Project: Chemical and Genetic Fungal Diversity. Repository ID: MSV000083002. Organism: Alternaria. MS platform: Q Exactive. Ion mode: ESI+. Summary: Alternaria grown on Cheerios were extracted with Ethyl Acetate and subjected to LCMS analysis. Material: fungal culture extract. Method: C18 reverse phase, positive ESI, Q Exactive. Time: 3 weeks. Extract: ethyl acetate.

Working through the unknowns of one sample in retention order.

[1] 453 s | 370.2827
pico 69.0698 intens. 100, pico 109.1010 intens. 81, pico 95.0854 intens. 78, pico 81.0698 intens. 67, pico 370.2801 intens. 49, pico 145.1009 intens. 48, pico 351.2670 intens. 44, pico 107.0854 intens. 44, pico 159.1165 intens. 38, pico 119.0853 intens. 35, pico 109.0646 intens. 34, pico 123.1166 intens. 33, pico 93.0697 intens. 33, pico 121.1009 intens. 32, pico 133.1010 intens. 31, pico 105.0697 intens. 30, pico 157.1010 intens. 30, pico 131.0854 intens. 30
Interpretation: Fragments with one fitting formula: 159.1165 C12H15+, 157.1010 C12H13+, 145.1009 C11H13+, 133.1010 C10H13+, 131.0854 C10H11+, 123.1166 C9H15+, 121.1009 C9H13+, 119.0853 C9H11+, 109.1010 C8H13+, 109.0646 C7H9O+, 107.0854 C8H11+, 105.0697 C8H9+, 95.0854 C7H11+, 93.0697 C7H9+, 81.0698 C6H9+, 69.0698 C5H9+.

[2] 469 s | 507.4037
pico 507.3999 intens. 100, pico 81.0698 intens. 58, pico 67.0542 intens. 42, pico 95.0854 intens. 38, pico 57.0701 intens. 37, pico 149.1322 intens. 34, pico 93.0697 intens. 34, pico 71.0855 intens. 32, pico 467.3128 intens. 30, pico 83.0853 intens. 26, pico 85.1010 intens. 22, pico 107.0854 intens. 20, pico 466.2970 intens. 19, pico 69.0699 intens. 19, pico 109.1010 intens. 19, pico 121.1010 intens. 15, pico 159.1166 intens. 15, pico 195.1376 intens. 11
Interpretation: Formula candidates: C31H55O5+ 0.75. If right, neutral C31H54O5, [M+H]+. Under C31H55O5+: fragment formulas: 195.1376 C12H19O2+, 159.1166 C12H15+, 149.1322 C11H17+, 121.1010 C9H13+, 109.1010 C8H13+, 107.0854 C8H11+, 95.0854 C7H11+, 93.0697 C7H9+, 85.1010 C6H13+, 83.0853 C6H11+, 81.0698 C6H9+, 71.0855 C5H11+, 69.0699 C5H9+, 67.0542 C5H7+, 57.0701 C4H9+.

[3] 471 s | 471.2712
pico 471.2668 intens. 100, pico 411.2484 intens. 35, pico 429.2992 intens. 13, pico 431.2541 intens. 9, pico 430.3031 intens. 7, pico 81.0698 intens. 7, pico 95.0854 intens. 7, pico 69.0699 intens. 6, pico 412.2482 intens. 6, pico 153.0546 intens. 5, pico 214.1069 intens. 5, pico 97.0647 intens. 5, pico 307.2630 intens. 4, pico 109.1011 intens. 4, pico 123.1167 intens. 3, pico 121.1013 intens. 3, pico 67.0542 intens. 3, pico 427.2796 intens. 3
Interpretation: Fragments with one fitting formula: 153.0546 C8H9O3+, 123.1167 C9H15+, 121.1013 C9H13+, 109.1011 C8H13+, 97.0647 C6H9O+, 95.0854 C7H11+, 81.0698 C6H9+, 69.0699 C5H9+, 67.0542 C5H7+.

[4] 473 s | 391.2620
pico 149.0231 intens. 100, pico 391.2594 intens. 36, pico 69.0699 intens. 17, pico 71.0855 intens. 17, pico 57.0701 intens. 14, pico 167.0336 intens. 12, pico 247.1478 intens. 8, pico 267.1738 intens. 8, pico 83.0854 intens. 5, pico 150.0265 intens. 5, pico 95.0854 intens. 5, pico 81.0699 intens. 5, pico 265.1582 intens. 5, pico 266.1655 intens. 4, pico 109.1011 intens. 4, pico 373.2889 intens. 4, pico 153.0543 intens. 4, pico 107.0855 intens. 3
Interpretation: Tentative composition C27H35O2+. May be an in-source fragment. Much of the strong signal is not assigned to this ion.

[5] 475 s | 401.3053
pico 383.2935 intens. 100 <C26H39O2+ (loss of H2O)>, pico 181.0492 intens. 43, pico 69.0698 intens. 24 <C5H9+>, pico 95.0854 intens. 22 <C7H11+>, pico 109.0646 intens. 21 <C7H9O+>, pico 384.2969 intens. 21, pico 109.1010 intens. 19 <C8H13+>, pico 81.0698 intens. 18 <C6H9+>, pico 107.0854 intens. 14 <C8H11+>, pico 351.2674 intens. 13 <C25H35O+ (loss of CH6O2)>, pico 121.1009 intens. 13 <C9H13+>, pico 145.1010 intens. 12 <C11H13+>, pico 119.0854 intens. 12 <C9H11+>, pico 201.1633 intens. 11 <C15H21+>, pico 255.1219 intens. 11, pico 131.0853 intens. 11 <C10H11+>, pico 147.1165 intens. 10 <C11H15+>, pico 159.1165 intens. 10 <C12H15+>
Interpretation: Tentative composition C26H41O3+.
Candidates for C26H40O3 [M+H]+, with the chance of each: Inecalcitol, CC(CC#CC(C)(C)O)C1CCC2C(=CC=C3CC(O)CC(O)C3)CCCC21C 0.30; not listed 0.70

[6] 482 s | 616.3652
pico 616.3661 intens. 100 <precursor>, pico 81.0698 intens. 11 <C6H9+>, pico 95.0854 intens. 11 <C7H11+>, pico 67.0542 intens. 7 <C5H7+>, pico 109.1010 intens. 6 <C8H13+>, pico 93.0697 intens. 6 <C7H9+>, pico 69.0699 intens. 5 <C5H9+>, pico 121.1009 intens. 5 <C9H13+>, pico 83.0854 intens. 4 <C6H11+>, pico 107.0853 intens. 4 <C8H11+>, pico 119.0853 intens. 4 <C9H11+>, pico 133.1010 intens. 4 <C10H13+>, pico 135.1165 intens. 4 <C10H15+>, pico 123.1165 intens. 3 <C9H15+>, pico 149.1322 intens. 3 <C11H17+>, pico 147.1165 intens. 3 <C11H15+>, pico 97.1010 intens. 3 <C7H13+>, pico 55.0544 intens. 3 <C4H7+>
Interpretation: C30H51N5NaO7+; most likely C30H51N5O7 as [M+Na]+. No structure assigned. Likely class: Peptidomimetics. Another ion of the same compound would help confirm this.

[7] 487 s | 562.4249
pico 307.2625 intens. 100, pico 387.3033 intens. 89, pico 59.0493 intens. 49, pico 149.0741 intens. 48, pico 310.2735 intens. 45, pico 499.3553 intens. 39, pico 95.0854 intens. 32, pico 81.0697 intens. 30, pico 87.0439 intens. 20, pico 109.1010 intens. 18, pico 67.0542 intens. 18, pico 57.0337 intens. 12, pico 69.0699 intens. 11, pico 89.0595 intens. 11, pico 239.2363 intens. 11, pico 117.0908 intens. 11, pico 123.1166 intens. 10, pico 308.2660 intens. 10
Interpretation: Formula candidates: C37H56NO3+ 0.59. Under C37H56NO3+: fragments: 499.3553 C35H47O2+, 387.3033 C29H39+, 310.2735 C19H36NO2+, 307.2625 C20H35O2+, 239.2363 C16H31O+, 123.1166 C9H15+, 117.0908 C6H13O2+, 109.1010 C8H13+, 95.0854 C7H11+, 87.0439 C4H7O2+, 81.0697 C6H9+, 69.0699 C5H9+, 67.0542 C5H7+, 59.0493 C3H7O+, 57.0337 C3H5O+.

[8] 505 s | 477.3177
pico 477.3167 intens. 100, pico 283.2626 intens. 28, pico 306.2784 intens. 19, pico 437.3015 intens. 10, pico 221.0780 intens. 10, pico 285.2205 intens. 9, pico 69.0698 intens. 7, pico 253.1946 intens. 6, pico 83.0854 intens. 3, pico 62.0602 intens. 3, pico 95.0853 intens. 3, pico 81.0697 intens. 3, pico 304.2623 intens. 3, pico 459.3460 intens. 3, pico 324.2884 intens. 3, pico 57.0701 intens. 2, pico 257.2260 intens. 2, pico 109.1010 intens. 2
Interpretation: Fragments with one fitting formula: 109.1010 C8H13+, 95.0853 C7H11+, 83.0854 C6H11+, 81.0697 C6H9+, 69.0698 C5H9+, 62.0602 C2H8NO+, 57.0701 C4H9+.
